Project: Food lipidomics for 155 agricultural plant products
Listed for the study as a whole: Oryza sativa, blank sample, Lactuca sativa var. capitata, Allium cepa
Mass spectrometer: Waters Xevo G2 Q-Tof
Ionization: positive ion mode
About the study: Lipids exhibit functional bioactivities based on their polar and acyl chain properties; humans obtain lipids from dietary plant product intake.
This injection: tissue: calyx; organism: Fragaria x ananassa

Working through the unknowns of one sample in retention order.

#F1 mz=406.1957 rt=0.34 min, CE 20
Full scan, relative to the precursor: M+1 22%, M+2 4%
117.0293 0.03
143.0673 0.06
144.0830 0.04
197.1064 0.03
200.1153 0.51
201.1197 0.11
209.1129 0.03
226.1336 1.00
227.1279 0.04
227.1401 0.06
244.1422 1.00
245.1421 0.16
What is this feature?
Precursor loses C6H10O5 to 244.1422, C6H12O6 to 226.1336. No confident formula. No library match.

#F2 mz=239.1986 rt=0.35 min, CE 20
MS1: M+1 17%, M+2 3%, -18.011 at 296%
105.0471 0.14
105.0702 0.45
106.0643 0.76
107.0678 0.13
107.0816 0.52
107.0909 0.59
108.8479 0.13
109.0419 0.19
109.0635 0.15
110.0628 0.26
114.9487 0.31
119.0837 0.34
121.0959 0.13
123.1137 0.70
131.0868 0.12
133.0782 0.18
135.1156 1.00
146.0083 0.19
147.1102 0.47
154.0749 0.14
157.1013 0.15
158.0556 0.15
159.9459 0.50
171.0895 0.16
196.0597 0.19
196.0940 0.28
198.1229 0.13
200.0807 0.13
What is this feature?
Ion formula probably C15H27O2+. Another ion of the same compound would help confirm this. Much of the strong signal is not assigned to this ion.

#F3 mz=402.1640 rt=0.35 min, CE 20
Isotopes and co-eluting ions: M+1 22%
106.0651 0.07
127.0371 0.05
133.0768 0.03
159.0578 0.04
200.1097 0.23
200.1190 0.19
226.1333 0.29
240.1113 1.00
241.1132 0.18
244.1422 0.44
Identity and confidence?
Precursor loses C6H10O5 to 240.1113, C6H8O6 to 226.1333. No confident formula. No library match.

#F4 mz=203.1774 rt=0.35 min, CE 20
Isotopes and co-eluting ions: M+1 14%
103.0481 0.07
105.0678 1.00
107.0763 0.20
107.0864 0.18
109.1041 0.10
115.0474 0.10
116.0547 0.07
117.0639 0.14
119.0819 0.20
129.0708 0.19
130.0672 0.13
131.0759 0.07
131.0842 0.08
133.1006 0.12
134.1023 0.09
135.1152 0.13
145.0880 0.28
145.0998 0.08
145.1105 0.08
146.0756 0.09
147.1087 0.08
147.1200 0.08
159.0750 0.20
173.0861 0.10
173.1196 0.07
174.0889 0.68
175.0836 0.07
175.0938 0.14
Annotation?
Ion formula C15H23+; adduct and structure open. A better scan would help confirm this. Much of the strong signal is not assigned to this ion.

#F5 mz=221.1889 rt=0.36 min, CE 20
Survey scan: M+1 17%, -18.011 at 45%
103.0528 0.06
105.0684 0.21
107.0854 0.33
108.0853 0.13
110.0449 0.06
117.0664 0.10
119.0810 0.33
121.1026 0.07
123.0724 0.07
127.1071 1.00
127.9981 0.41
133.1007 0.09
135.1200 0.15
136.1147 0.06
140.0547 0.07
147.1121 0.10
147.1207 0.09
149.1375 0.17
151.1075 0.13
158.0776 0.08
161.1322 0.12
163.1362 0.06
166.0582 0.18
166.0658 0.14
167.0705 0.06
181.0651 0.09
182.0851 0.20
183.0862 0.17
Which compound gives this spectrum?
Ion formula probably C15H25O+. Much of the strong signal is not assigned to this ion.

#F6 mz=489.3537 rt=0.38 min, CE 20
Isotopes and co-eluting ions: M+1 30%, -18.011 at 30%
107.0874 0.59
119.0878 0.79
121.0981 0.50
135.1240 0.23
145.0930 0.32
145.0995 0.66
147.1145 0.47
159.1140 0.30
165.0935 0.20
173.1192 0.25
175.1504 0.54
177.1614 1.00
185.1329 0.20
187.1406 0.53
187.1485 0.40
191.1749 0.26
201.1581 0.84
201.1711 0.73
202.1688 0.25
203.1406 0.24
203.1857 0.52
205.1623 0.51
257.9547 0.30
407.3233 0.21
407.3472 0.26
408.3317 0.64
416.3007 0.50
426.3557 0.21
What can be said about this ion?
Ion formula C30H49O5+; adduct and structure open. Much of the strong signal is not assigned to this ion.

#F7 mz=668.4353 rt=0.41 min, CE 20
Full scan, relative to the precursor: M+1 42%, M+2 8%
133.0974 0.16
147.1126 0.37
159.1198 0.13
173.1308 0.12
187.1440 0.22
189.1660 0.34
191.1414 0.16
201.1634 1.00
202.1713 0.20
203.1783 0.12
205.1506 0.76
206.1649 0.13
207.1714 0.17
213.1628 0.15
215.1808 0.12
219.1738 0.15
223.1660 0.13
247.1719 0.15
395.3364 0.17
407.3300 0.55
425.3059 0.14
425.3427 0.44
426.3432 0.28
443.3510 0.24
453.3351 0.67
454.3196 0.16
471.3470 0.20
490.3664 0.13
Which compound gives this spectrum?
[M+NH4]+ of C36H58O10; a weak lead is CC1(C)CCC2(C(=O)OC3OC(CO)C(O)C(O)C3O)CCC3(C)C(=CCC4C5(C)CC(O)C(O)C(C)(C)C5CCC43C)C2C1O or something close to it.

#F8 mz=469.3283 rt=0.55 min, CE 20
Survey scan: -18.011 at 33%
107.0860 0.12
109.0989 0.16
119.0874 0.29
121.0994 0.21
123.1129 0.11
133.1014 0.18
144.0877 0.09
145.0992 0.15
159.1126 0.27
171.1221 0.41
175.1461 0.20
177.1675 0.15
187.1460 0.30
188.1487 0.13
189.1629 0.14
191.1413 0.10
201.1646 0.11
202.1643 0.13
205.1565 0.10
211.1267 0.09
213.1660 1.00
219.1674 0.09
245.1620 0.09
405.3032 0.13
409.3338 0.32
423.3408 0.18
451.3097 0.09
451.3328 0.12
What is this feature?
Ion formula probably C30H45O4+. Much of the strong signal is not assigned to this ion.

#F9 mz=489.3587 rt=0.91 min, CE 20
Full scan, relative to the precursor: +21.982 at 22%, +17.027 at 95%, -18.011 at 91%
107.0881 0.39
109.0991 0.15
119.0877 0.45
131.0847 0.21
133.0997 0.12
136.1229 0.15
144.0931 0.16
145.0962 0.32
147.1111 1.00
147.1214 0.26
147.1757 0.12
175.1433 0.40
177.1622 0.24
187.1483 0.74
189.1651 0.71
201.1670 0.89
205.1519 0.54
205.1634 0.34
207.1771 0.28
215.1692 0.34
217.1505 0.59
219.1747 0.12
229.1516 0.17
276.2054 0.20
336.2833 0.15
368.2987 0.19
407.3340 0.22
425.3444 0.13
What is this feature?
Ion formula probably C30H49O5+. Much of the strong signal is not assigned to this ion.

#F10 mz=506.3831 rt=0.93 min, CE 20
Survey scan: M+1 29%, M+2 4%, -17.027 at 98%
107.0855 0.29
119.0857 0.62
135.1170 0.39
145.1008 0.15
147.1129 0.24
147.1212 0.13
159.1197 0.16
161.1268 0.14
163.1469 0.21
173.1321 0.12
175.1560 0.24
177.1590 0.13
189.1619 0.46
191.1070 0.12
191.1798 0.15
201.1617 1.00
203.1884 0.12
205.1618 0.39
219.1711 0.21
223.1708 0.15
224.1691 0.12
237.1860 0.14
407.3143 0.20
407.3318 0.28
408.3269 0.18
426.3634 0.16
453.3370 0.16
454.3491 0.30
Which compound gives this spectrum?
Ion formula probably C30H52NO5+. Estimated probability 0.86.
Fragment ions: 107.0855 C8H11+; 119.0857 C9H11+; 135.1170 C10H15+; 145.1008 C11H13+; 163.1469 C12H19+; 173.1321 C13H17+; 189.1619 C14H21+; 191.1070 C12H15O2+; 191.1798 C14H23+; 201.1617 C15H21+; 223.1708 C14H23O2+; 237.1860 C15H25O2+; 407.3143 C25H43O4+; 407.3318 C29H43O+; 408.3269 C28H42NO+; 453.3370 C30H45O3+; 454.3491 C26H48NO5+

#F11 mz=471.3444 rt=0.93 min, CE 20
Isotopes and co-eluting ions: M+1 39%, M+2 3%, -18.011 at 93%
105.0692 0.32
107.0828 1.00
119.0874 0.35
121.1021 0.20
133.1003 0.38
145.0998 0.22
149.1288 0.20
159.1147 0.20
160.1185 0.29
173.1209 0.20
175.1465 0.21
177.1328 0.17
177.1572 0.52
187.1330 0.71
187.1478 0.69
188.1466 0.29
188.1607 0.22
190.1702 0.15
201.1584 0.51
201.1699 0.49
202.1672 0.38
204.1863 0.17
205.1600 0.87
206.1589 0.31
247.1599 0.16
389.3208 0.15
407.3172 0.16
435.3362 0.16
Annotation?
Fragments with one fitting formula: 121.1021 C9H13+. No confident formula. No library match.

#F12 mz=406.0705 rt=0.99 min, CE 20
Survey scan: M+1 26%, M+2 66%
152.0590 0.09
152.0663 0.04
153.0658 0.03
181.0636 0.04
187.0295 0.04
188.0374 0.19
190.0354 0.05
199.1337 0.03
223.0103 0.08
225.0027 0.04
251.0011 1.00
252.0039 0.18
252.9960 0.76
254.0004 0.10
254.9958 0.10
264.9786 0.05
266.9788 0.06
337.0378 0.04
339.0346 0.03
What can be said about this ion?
[M+H]+ of C19H17Cl2N3O3, probably Difenoconazole, CC1COC(Cn2cncn2)(c2ccc(Oc3ccc(Cl)cc3)cc2Cl)O1. Likely class: Benzene and substituted derivatives. Estimated probability 0.89.
Possible structures for C19H17Cl2N3O3 [M+H]+ (probability): Difenoconazole, CC1COC(Cn2cncn2)(c2ccc(Oc3ccc(Cl)cc3)cc2Cl)O1: 89%; not listed: 11%
Fragment ions: 152.0590 C4H11ClN3O+; 337.0378 C17H15Cl2O3+ (*CC1(c2ccc(Oc3ccc(Cl)cc3)cc2Cl)OCC(C)O1)

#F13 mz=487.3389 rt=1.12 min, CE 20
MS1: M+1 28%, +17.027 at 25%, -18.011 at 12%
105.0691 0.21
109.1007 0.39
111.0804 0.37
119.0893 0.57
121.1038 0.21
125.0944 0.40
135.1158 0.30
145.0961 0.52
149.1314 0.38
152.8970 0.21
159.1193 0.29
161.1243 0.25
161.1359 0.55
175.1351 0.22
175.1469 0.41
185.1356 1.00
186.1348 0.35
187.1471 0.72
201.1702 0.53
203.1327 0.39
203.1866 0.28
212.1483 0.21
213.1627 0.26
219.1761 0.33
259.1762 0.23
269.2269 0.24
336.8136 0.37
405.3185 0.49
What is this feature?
Ion formula C30H47O5+; adduct and structure open. Much of the strong signal is not assigned to this ion.

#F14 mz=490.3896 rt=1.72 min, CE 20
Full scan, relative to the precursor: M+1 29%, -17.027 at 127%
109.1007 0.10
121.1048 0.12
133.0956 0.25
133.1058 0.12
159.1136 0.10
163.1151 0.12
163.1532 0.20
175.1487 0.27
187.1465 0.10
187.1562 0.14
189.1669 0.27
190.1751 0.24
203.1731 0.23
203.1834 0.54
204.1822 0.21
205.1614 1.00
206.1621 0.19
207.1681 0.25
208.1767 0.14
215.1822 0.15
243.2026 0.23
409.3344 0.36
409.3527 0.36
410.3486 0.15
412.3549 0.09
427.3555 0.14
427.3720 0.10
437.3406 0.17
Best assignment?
Ion formula probably C30H52NO4+. Much of the strong signal is not assigned to this ion.

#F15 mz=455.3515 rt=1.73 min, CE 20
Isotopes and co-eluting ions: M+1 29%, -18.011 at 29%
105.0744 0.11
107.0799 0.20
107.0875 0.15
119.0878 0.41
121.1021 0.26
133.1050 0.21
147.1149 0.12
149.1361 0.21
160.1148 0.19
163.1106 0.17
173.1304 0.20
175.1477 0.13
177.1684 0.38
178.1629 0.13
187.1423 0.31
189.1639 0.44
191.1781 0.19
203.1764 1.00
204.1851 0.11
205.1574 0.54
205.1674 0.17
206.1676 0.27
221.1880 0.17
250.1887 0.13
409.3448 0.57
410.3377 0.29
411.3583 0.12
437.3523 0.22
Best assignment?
Ion formula C30H47O3+; adduct and structure open. Much of the strong signal is not assigned to this ion.

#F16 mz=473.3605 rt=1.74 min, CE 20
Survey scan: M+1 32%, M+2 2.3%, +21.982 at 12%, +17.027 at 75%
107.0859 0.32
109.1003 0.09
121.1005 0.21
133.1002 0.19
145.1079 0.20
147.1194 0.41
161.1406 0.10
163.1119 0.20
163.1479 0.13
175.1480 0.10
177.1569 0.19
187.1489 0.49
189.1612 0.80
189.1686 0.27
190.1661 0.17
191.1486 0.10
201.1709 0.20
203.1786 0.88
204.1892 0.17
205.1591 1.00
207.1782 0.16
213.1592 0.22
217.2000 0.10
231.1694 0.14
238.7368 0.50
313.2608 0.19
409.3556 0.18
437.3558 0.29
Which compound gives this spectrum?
Ion formula C30H49O4+; adduct and structure open. Much of the strong signal is not assigned to this ion.

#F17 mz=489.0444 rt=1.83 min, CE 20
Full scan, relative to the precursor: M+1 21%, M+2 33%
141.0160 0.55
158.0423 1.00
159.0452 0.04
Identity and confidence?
[M+H]+ of C21H11ClF6N2O3, probably Flufenoxuron, O=C(NC(=O)c1c(F)cccc1F)Nc1ccc(Oc2ccc(C(F)(F)F)cc2Cl)cc1F. Likely class: Benzene and substituted derivatives. Estimated probability 0.87.
Possible structures for C21H11ClF6N2O3 [M+H]+ (probability): Flufenoxuron, O=C(NC(=O)c1c(F)cccc1F)Nc1ccc(Oc2ccc(C(F)(F)F)cc2Cl)cc1F: 87%; not listed: 13%

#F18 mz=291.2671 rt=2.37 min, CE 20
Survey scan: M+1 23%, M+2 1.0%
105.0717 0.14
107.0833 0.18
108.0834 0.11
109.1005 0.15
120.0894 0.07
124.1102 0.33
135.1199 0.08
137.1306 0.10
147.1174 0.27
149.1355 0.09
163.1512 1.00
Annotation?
Likely formula C20H34O ([M+H]+, ion C20H35O+). Much of the strong signal is not assigned to this ion.

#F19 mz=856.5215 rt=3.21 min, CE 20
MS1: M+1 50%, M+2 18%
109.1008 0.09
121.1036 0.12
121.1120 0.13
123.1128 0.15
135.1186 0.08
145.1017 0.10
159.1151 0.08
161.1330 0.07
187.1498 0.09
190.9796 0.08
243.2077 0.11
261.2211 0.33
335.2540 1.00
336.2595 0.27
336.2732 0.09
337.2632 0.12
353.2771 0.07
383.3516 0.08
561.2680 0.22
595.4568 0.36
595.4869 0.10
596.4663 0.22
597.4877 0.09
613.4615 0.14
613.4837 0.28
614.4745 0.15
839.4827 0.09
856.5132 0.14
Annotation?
Fragments with one fitting formula: 161.1330 C12H17+, 145.1017 C11H13+, 135.1186 C10H15+. No confident formula. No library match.
